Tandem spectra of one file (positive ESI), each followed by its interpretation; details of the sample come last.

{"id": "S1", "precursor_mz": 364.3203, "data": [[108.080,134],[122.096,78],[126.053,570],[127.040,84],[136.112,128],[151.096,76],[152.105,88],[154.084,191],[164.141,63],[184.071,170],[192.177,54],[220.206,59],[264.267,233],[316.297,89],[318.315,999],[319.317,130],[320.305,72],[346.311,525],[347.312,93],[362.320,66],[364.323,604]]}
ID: Small ions: 136.112 C9H14N+, 122.096 C8H12N+, 108.080 C7H10N+. Formula: undetermined. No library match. tR 613 s.

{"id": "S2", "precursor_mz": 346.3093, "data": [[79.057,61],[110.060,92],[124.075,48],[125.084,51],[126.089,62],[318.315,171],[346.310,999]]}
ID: Tentative composition C23H40NO+. (p = 0.72). tR 613 s.
Annotated peaks: 110.060 = C6H8NO+ | 124.075 = C7H10NO+ | 318.315 = C22H40N+ (loss of CO) | 346.310 = C23H40NO+ precursor

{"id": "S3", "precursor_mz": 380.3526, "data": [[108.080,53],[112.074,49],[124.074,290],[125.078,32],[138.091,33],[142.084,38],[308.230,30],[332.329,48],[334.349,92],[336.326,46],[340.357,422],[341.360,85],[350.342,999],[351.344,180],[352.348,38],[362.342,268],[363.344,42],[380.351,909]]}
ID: Mass differences fit H2O to 362.342. Small ions: 108.080 C7H10N+. Formula: undetermined. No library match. tR 616 s.

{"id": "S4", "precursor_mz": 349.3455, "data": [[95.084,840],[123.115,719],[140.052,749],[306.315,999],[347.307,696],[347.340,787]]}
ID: Tentative composition C24H45O+. This ion alone may not settle the call. tR 622 s.

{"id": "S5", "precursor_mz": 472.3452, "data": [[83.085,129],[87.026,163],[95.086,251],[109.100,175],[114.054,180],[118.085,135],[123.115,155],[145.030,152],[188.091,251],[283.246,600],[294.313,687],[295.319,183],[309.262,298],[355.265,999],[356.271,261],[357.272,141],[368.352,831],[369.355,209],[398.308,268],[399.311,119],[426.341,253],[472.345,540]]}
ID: Tentative formulas, best first: C26H50NO4S+, score 0.80. If right, neutral C26H49NO4S, [M+H]+. If C26H50NO4S+: fragment formulas: 398.308 C23H44NO2S+, 368.352 C23H46NO2+, 355.265 C21H39O2S+, 294.313 C20H40N+, 188.091 C8H14NO4+, 123.115 C9H15+, 118.085 C5H12NO2+, 114.054 C5H8NO2+, 109.100 C8H13+, 95.086 C7H11+, 87.026 C4H7S+, 83.085 C6H11+. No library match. tR 622 s.

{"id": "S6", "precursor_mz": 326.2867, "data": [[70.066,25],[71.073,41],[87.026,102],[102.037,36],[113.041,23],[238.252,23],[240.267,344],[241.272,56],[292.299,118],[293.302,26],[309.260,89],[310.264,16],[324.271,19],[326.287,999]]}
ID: Ion C20H40NS+, likely [M+H]+ of C20H39NS; structure open. (p = 0.86). tR 625 s.
Chance of each structure for C20H39NS [M+H]+: 4-ethyl-2-pentadecyl-2,5-dihydro-1,3-thiazole, CCCCCCCCCCCCCCCC1N=C(CC)CS1, p=23% | CCCCCCCCCCCCCCCC1N=C(C)C(C)S1 (in silico), p=12% | not listed, p=65%
Annotated peaks: 87.026 = C4H7S+ | 102.037 = C4H8NS+ | 113.041 = C6H9S+ | 238.252 = C16H32N+ (loss of C4H8S) | 240.267 = C16H34N+ (loss of C4H6S) | 292.299 = C20H38N+ (loss of H2S) | 309.260 = C20H37S+ (loss of NH3) | 326.287 = C20H40NS+ precursor

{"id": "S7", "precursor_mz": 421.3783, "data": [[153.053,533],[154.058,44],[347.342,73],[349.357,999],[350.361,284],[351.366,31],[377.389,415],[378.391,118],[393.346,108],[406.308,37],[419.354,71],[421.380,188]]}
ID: Tentative composition C26H49N2O2+. tR 626 s.

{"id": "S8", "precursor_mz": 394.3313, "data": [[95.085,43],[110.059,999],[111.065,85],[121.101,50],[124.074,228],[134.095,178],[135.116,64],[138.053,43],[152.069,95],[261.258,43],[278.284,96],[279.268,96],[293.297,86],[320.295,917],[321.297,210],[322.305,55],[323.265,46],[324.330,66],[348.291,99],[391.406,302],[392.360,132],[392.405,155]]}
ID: Tentative composition C24H44NO3+. tR 627 s.

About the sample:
Source given for the study: food metagenome
MS platform: maXis
Study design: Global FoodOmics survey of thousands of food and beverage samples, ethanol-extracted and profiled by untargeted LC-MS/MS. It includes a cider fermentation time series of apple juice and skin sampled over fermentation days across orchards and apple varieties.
This injection: method: C18 reverse phase, positive ESI, maXis Impact HD; material: food; extract: ethanol-water
Study: GFOP - Food - Plate1-26;28
